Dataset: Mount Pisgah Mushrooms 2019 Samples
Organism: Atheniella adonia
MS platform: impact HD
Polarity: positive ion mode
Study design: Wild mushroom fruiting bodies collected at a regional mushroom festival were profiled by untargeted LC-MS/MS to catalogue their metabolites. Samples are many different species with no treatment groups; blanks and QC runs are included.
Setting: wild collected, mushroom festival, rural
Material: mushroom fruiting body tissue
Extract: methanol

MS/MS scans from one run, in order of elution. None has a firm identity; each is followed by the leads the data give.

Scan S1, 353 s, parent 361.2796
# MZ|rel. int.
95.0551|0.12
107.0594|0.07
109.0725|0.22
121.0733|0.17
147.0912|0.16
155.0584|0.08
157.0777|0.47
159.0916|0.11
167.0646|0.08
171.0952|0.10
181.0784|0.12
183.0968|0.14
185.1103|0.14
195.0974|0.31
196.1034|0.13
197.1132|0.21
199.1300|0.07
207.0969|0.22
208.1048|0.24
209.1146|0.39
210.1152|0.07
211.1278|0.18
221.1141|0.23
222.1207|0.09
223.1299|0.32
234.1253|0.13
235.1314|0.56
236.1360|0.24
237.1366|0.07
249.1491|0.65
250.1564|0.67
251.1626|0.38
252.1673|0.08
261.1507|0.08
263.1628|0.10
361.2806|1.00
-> By mass alone: 159.0916 C10H11N2+, 147.0912 C9H11N2+. Commonly read as 159.0916 (tryptophan immonium), though other structures fit. No confident formula. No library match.

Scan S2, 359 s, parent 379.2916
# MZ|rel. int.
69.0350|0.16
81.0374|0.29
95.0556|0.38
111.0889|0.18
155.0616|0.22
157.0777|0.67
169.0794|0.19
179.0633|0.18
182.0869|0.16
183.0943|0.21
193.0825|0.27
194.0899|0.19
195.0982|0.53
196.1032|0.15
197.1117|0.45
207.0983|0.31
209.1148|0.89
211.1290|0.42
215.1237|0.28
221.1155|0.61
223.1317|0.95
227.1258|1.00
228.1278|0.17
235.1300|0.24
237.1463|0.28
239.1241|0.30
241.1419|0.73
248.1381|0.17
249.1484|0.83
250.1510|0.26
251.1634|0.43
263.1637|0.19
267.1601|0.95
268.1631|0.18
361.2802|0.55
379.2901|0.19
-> Precursor loses H2O to 361.2802. No confident formula. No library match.

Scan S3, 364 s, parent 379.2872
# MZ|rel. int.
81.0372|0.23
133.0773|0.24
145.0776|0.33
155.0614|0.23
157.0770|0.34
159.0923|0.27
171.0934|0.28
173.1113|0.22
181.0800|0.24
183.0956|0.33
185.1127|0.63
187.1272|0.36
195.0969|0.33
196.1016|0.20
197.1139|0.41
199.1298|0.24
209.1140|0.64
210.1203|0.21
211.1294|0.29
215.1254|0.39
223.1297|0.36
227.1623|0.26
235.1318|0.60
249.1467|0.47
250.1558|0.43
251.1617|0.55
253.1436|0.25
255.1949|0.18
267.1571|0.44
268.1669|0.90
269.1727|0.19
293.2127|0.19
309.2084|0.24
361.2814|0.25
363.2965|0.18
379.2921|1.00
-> No confident formula. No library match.

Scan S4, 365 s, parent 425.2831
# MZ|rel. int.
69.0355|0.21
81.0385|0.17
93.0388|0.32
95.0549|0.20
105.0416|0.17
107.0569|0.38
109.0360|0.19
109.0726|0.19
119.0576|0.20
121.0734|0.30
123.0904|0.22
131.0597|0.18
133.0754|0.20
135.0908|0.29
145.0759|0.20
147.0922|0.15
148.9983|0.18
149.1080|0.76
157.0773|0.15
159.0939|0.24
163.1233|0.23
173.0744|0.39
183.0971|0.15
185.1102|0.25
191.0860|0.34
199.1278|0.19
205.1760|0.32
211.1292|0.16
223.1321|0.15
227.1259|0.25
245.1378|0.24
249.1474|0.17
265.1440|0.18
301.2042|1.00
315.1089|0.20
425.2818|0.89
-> By mass alone: 163.1233 C10H15N2+, 133.0754 C8H9N2+, 131.0597 C8H7N2+. No confident formula. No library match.

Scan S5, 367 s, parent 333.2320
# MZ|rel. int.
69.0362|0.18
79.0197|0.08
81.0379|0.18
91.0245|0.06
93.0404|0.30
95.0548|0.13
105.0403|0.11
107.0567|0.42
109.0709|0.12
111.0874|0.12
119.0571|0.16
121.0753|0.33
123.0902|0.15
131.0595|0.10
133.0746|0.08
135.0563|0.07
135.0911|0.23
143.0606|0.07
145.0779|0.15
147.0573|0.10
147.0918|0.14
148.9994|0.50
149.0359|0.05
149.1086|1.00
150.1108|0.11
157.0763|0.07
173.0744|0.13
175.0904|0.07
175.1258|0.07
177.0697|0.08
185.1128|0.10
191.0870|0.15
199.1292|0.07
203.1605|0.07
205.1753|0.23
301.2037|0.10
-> By mass alone: 157.0763 C10H9N2+, 147.0918 C9H11N2+, 143.0606 C9H7N2+, 135.0911 C8H11N2+, 131.0595 C8H7N2+, 121.0753 C7H9N2+. No confident formula. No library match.

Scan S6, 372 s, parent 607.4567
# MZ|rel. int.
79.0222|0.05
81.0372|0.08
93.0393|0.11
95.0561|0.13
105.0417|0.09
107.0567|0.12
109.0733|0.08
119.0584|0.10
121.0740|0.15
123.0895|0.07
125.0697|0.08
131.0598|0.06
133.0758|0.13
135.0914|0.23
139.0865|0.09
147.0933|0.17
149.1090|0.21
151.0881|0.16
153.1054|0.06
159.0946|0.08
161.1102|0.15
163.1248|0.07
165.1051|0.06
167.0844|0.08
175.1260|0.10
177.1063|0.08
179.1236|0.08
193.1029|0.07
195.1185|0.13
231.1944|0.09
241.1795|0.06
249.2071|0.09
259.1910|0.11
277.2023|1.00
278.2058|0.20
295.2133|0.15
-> By mass alone: 135.0914 C8H11N2+, 133.0758 C8H9N2+, 131.0598 C8H7N2+. No confident formula. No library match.

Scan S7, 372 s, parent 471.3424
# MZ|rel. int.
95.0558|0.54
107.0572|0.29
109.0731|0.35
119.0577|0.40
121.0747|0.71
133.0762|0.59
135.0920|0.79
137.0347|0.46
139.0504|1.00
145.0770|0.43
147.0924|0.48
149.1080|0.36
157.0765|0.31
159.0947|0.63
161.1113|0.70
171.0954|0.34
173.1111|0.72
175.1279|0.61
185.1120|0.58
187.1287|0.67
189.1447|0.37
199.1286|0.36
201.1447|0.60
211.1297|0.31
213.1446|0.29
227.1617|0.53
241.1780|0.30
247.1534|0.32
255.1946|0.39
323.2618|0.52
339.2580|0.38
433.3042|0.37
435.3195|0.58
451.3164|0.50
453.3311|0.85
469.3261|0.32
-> Precursor loses H2O to 453.3311, 2 H2O to 435.3195. By mass alone: 157.0765 C10H9N2+, 139.0504 C6H7N2O2+, 135.0920 C8H11N2+, 133.0762 C8H9N2+. No confident formula. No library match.

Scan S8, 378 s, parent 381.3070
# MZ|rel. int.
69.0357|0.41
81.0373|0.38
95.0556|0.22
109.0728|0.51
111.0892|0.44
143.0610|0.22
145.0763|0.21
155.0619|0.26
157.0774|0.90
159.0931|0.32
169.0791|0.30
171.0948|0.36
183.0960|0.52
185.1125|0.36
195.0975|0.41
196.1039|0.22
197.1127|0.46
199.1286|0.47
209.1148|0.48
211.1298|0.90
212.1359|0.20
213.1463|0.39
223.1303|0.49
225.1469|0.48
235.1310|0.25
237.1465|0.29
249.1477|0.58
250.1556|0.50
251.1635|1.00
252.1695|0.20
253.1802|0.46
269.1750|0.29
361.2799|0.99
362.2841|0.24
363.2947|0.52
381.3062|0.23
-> Precursor loses H2O to 363.2947. No confident formula. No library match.

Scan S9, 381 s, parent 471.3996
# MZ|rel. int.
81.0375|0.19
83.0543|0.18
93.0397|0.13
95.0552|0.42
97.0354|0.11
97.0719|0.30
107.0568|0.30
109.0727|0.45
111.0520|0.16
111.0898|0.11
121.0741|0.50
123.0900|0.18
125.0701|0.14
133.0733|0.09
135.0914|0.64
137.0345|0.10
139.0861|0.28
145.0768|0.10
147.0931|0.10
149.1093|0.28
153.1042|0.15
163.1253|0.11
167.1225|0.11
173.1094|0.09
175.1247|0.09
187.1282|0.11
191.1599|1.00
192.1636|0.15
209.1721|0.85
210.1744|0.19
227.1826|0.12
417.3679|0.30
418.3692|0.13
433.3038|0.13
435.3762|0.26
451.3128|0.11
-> Precursor loses 2 H2O to 435.3762, 3 H2O to 417.3679. By mass alone: 135.0914 C8H11N2+. No confident formula. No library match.

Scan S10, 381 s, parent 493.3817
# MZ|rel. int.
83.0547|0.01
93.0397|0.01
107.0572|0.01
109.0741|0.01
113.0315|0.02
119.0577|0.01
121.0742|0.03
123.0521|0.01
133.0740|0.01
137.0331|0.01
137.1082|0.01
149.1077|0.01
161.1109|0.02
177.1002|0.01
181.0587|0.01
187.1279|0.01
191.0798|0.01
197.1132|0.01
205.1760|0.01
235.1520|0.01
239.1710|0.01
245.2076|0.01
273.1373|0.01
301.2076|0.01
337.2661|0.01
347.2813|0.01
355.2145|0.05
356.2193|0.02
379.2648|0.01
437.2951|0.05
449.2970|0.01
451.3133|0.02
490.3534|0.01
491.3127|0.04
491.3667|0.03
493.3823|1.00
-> By mass alone: 149.1077 C9H13N2+, 137.1082 C8H13N2+. No confident formula. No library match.

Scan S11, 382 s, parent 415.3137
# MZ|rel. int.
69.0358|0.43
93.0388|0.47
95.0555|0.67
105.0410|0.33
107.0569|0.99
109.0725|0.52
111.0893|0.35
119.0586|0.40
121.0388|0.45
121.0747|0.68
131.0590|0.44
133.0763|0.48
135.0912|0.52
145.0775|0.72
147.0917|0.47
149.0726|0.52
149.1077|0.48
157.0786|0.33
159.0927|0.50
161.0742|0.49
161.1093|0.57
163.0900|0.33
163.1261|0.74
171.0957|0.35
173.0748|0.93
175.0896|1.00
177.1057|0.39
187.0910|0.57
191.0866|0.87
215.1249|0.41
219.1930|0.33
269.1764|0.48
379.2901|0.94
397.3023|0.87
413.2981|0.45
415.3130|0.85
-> Precursor loses H2O to 397.3023, 2 H2O to 379.2901. By mass alone: 149.1077 C9H13N2+, 147.0917 C9H11N2+, 135.0912 C8H11N2+, 133.0763 C8H9N2+. No confident formula. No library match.

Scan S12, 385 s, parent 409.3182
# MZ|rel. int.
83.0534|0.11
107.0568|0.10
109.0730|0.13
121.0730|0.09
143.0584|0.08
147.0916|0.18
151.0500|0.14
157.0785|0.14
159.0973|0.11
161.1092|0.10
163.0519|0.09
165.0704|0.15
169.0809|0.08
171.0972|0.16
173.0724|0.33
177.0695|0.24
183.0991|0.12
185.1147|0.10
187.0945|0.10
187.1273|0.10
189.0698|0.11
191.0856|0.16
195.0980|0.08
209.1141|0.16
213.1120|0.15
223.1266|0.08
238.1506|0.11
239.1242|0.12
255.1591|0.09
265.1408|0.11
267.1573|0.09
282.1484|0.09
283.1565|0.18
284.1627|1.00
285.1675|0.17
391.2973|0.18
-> By mass alone: 147.0916 C9H11N2+. No confident formula. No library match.

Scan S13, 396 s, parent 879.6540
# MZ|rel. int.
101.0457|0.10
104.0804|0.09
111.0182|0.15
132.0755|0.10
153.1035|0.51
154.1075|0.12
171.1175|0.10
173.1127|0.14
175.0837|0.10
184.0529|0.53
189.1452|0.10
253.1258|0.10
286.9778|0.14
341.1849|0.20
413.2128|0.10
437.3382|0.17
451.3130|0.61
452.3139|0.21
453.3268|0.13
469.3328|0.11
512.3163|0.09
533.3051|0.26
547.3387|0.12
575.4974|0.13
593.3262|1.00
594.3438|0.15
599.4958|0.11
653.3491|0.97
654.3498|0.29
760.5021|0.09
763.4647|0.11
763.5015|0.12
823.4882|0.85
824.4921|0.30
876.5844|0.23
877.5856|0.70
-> By mass alone: 171.1175 C13H15+, 111.0182 C4H3N2O2+. No confident formula. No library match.

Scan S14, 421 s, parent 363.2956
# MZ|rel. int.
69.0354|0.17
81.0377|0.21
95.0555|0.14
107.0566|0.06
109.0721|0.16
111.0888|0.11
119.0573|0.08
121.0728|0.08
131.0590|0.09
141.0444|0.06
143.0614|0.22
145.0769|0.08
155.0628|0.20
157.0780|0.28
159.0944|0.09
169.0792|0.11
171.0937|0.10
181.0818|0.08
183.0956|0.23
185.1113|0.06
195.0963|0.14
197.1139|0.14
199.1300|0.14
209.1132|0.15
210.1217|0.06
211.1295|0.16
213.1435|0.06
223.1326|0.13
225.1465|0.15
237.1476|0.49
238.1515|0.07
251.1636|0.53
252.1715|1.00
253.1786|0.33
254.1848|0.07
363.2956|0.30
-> By mass alone: 141.0444 C9H5N2+. No confident formula. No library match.

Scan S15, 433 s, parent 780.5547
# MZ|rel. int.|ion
86.0653|0.04|
123.0161|0.01|
123.0917|0.01|
124.9716|0.02|
132.0753|0.04|
146.9590|0.19|
164.9696|0.02|
184.0528|1.00|
185.0556|0.01|
197.0616|0.01|
203.1262|0.01|
207.9797|0.08|
219.1124|0.01|
321.1623|0.01|
321.2290|0.01|
335.2068|0.03|
359.2458|0.01|
465.2349|0.02|
575.4991|0.07|
576.5205|0.04|
597.4835|0.18|C32H70O7P+ (C12H9NO lost)
598.4888|0.12|
599.4909|0.04|
600.5071|0.01|
615.4958|0.02|
639.5026|0.02|
659.5920|0.02|
661.4812|0.02|
721.4812|0.20|C41H70O8P+ (C3H9N lost)
722.4818|0.08|
759.4716|0.02|
777.3965|0.02|
777.5620|0.03|
777.6475|0.02|
778.5758|0.02|
780.5536|0.25|C44H79NO8P+ (precursor)
-> Tentatively the lipid PC 36:5 (C44H78NO8P, [M+H]+). A better scan would help confirm this. Confidence 0.67.

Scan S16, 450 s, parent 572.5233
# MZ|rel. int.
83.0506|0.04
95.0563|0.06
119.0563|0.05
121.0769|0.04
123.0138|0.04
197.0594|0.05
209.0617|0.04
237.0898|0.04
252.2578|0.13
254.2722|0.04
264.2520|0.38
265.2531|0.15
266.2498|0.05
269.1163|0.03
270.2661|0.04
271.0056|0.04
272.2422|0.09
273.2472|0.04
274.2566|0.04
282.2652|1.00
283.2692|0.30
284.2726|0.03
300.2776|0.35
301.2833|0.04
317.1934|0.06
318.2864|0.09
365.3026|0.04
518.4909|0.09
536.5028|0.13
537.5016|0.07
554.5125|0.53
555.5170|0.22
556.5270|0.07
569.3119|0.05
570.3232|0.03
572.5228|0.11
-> Precursor loses H2O to 554.5125, 2 H2O to 536.5028. No confident formula. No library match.

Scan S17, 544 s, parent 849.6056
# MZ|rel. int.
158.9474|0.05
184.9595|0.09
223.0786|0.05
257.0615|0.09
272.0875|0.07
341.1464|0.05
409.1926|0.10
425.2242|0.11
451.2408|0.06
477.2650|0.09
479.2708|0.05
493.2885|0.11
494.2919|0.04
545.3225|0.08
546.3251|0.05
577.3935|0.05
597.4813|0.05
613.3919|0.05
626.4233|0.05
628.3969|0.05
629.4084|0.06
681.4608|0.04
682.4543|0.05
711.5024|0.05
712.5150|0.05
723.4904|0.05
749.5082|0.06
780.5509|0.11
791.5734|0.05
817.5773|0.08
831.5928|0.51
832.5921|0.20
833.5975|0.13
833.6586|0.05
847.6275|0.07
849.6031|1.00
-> Precursor loses H2O to 831.5928, CH4O to 817.5773. No confident formula. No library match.
